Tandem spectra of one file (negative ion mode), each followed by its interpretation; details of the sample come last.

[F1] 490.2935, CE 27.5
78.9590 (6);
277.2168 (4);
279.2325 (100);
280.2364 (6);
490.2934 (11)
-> Ion C24H45NO7P-, likely [M-H]- of C24H46NO7P; structure open.

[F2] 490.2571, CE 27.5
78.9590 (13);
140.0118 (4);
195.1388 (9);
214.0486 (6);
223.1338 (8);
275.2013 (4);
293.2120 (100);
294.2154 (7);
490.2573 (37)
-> A weak lead: LPE 18:3;O, C23H42NO8P, [M-H]-. Confidence 0.89.
Peak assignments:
490.2573 precursor
293.2120 C18H29O3-
223.1338 C13H19O3-
214.0486 C5H13NO6P-
195.1388 C12H19O2-
78.9590 O3P-

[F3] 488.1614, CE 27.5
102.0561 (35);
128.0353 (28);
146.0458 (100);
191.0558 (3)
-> Low-mass fragments fit 128.0353 C5H6NO3-, 102.0561 C4H8NO2-. No confident formula. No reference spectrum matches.

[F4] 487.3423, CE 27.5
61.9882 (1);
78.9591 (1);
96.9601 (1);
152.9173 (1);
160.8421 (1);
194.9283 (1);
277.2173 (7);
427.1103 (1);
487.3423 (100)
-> Ion formula probably C30H47O5-. Confidence 0.85.
Peak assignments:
487.3423 precursor
277.2173 C18H29O2-

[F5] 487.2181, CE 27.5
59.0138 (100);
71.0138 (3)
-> Ion formula probably C23H35O11-. Confidence 0.83.
Peak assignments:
59.0138 C2H3O2-

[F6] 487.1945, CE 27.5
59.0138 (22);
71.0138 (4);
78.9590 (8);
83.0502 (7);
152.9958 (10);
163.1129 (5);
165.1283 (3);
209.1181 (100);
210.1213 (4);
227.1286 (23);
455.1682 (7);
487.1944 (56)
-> Ion formula probably C19H36O12P-. Confidence 0.63.
Peak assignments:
487.1944 precursor
227.1286 C12H19O4-
209.1181 C12H17O3-
163.1129 C11H15O-
152.9958 C3H6O5P-
83.0502 C5H7O-
78.9590 O3P-
59.0138 C2H3O2-

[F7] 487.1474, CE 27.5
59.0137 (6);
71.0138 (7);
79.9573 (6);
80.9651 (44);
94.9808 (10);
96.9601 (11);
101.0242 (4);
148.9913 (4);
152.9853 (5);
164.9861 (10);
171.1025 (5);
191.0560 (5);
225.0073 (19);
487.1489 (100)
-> Low-mass fragments fit 101.0242 C4H5O3-, 71.0138 C3H3O2-, 59.0137 C2H3O2-. No confident formula. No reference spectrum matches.

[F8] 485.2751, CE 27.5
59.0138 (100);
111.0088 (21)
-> Formula candidates: C25H41O9- (score 0.86, explains 85%). If right, neutral C25H42O9, [M-H]-. Under C25H41O9-: main product ions: 111.0088 C5H3O3-, 59.0138 C2H3O2-. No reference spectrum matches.

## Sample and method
Source given for the study: Calystegia hederacea
Acquired on: Q Exactive
Title: Reference metabolome of Calystegia hederacea, several tissues, redundant spectra removed
